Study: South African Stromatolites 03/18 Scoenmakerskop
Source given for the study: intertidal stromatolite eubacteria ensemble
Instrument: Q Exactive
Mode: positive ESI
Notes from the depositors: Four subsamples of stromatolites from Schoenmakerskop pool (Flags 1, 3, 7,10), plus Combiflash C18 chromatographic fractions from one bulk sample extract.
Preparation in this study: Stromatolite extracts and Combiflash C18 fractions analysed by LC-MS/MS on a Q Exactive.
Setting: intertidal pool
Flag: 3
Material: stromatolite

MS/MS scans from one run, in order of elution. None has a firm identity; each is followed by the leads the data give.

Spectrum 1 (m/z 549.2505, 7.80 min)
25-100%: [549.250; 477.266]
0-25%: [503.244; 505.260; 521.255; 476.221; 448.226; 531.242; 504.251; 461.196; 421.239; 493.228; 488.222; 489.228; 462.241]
Best ion formula, uncertain: C33H33N4O4+.
Peaks: 461.196: C29H25N4O2+ (C4H8O2 lost); 476.221: C32H30NO3+ (CH3N3O lost); 477.266: C31H33N4O+ (C2O3 lost); 489.228: C31H29N4O2+ (C2H4O2 lost); 503.244: C32H31N4O2+ (CH2O2 lost); 505.260: C32H33N4O2+ (CO2 lost); 521.255: C32H33N4O3+ (CO lost); 531.242: C33H31N4O3+ (H2O lost); 549.250: precursor
Candidates for C33H32N4O4 [M+H]+, with the chance of each: C=Cc1c(C)c2cc3nc4c5c6[nH]c(cc7nc(cc1[nH]2)C(C)=C7CC)c(C)c6C(=O)OC5(O)C(=O)CCC4C3C (9%); C=CC1=C(C)c2cc3[nH]c(c4c5[nH]c(cc6nc(cc1n2)C(C)=C6CC)c(C)c5C(=O)OC4=O)C(CCC=O)C3C (in silico) (5%); not listed (86%)

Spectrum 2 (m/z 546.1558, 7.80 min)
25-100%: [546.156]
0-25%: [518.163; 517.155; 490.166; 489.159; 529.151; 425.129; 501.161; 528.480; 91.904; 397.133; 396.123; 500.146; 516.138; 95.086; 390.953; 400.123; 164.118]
Mass differences fit CO to 518.163. Fragments with one fitting formula: 164.118 C9H14N3+, 95.086 C7H11+. No formula scored well. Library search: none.

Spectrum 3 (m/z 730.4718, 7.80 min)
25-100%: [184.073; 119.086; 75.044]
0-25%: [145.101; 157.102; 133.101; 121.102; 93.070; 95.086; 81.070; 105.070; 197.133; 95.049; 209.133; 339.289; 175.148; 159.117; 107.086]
Fragments with one fitting formula: 159.117 C12H15+, 157.102 C12H13+, 145.101 C11H13+, 133.101 C10H13+, 121.102 C9H13+, 119.086 C9H11+, 107.086 C8H11+, 105.070 C8H9+, 95.086 C7H11+, 93.070 C7H9+, 81.070 C6H9+, 75.044 C3H7O2+. No formula scored well. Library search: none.

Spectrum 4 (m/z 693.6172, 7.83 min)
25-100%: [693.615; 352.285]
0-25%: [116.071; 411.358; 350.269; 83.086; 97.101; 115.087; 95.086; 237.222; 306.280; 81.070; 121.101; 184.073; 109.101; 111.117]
Best ion formula, uncertain: C42H81N2O5+. This spectrum alone may not be enough to confirm it.
Peaks: 81.070: C6H9+; 83.086: C6H11+; 95.086: C7H11+; 97.101: C7H13+; 109.101: C8H13+; 111.117: C8H15+; 115.087: C5H11N2O+; 116.071: C5H10NO2+; 121.101: C9H13+; 237.222: C16H29O+; 306.280: C20H36NO+; 350.269: C21H36NO3+; 352.285: C21H38NO3+; 411.358: C24H47N2O3+; 693.615: precursor

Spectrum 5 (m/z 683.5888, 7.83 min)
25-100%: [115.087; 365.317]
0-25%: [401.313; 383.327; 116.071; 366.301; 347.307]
Ion C40H79N2O6+, likely [M+H]+ of C40H78N2O6; structure open. A better scan would help confirm this.
Peaks: 115.087: C5H11N2O+; 116.071: C5H10NO2+; 347.307: C22H39N2O+; 365.317: C22H41N2O2+; 366.301: C22H40NO3+; 383.327: C22H43N2O3+

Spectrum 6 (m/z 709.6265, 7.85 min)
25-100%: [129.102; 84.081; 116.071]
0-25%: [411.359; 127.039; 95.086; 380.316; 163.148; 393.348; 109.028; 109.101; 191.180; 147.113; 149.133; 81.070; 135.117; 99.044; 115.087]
Fragments with one fitting formula: 163.148 C12H19+, 149.133 C11H17+, 135.117 C10H15+, 116.071 C5H10NO2+, 115.087 C5H11N2O+, 109.101 C8H13+, 95.086 C7H11+, 84.081 C5H10N+, 81.070 C6H9+. Commonly read as 84.081 (lysine or pipecolate immonium), though other structures fit. No formula scored well. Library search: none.

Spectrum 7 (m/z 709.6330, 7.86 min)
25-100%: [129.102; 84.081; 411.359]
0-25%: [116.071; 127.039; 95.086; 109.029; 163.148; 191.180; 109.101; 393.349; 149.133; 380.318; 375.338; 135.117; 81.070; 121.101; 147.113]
Fragments with one fitting formula: 163.148 C12H19+, 149.133 C11H17+, 135.117 C10H15+, 121.101 C9H13+, 116.071 C5H10NO2+, 109.101 C8H13+, 95.086 C7H11+, 84.081 C5H10N+, 81.070 C6H9+. Commonly read as 84.081 (lysine or pipecolate immonium), though other structures fit. No formula scored well. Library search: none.

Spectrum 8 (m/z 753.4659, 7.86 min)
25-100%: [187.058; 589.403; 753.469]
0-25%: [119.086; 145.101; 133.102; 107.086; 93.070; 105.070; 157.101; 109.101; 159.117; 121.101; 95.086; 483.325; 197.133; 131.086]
Ion C46H66NaO7+, likely [M+Na]+ of C46H66O7; structure open.
Peaks: 93.070: C7H9+; 95.086: C7H11+; 105.070: C8H9+; 107.086: C8H11+; 109.101: C8H13+; 119.086: C9H11+; 121.101: C9H13+; 131.086: C10H11+; 133.102: C10H13+; 145.101: C11H13+; 157.101: C12H13+; 159.117: C12H15+; 187.058: C6H12NaO5+; 197.133: C15H17+; 589.403: C40H54NaO2+; 753.469: precursor
Candidates for C46H66O7 [M+Na]+, with the chance of each: Myxoxanthophyll, CC(C=CC=C(C)C=CC=C(C)C=CC(OC1OC(C)C(O)C(O)C1O)C(C)(C)O)=CC=CC=C(C)C=CC=C(C)C=CC1=C(C)CC(O)CC1(C)C (13%); not listed (87%)
